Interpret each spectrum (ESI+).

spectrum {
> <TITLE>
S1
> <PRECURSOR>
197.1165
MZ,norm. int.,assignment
105.0701,349,C8H9+ (loss of C3H8O3)
107.0858,214,C8H11+ (loss of C3H6O3)
108.0857,80,
126.0557,340,
133.1001,195,C10H13+ (loss of CH2O2 + H2O)
134.1006,141,
135.1161,221,C10H15+ (loss of CH2O3)
154.0879,187,
161.0974,118,
162.0977,120,
179.1058,836,C11H15O2+ (loss of H2O)
180.1111,128,
181.1180,84,
197.1169,1000,C11H17O3+ (precursor)
}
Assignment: [M+H]+ of C11H16O3; best candidate, uncertain: Loliolide, CC1(C)CC(O)CC2(C)OC(=O)C=C12. (p = 0.57). Elutes at 2.7 min.
Possible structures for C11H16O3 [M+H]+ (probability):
  Loliolide, CC1(C)CC(O)CC2(C)OC(=O)C=C12 (0.57)
  CC1(C)CC(O)CC2(C)OC1=CC2=O (0.13)
  something else (0.30)

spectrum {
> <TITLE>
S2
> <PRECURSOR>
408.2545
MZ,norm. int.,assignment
97.0108,45,C5H5S+
140.0513,32,
166.0691,40,
358.2178,61,C22H32NOS+ (loss of CH6O2)
372.2349,478,C23H34NOS+ (loss of 2 H2O)
373.2370,107,
374.2295,59,
390.2456,1000,C23H36NO2S+ (loss of H2O)
391.2486,207,
392.2424,70,
408.2552,104,C23H38NO3S+ (precursor)
}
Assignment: Ion formula probably C23H38NO3S+. (p = 0.59). Elutes at 2.9 min.

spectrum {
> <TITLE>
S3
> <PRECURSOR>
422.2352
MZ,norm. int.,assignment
97.0104,86,C5H5S+
138.0348,44,
140.0518,82,C7H10NS+
166.0656,108,
194.0967,60,
224.1097,152,C12H18NOS+
292.1360,906,C16H22NO2S+
293.1372,150,
294.1327,50,
374.2154,70,C22H32NO2S+ (loss of CH4O2)
390.2060,126,
404.2256,76,C23H34NO3S+ (loss of H2O)
406.2412,44,
422.2350,1000,C23H36NO4S+ (precursor)
}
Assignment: Ion formula probably C23H36NO4S+. A better scan would help confirm this. (p = 0.85). Elutes at 3.2 min.
Possible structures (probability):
  LTE4, CCCCCC=CCC=CC=CC=CC(SCC(N)C(=O)O)C(O)CCCC(=O)O as [M+H-H2O]+ (0.18)
  CCCCC(C)C(=O)N(CCCC(C)O)c1cc(C2=CCCCC2)sc1C(=O)O as [M+H]+ (0.05)
  CCCCC(C)C(=O)N(CCCC(C)O)c1cc(C2C=CCCC2)sc1C(=O)O as [M+H]+ (0.04)
  CCCC(CC)C(=O)N(CCCC(C)O)c1cc(C2C=CCCC2)sc1C(=O)O as [M+H]+ (0.03)
  something else (0.70)

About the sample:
Source: Alcyonacea (coral)
MS platform: maXis 4G
Preparation in this study: Extracts analysed on a maXis 4G Q-TOF mass spectrometer.
Sample: material: coral extract; method: maXis 4G, LC-MS/MS
Project: SIO coral
Keywords: coral
MassIVE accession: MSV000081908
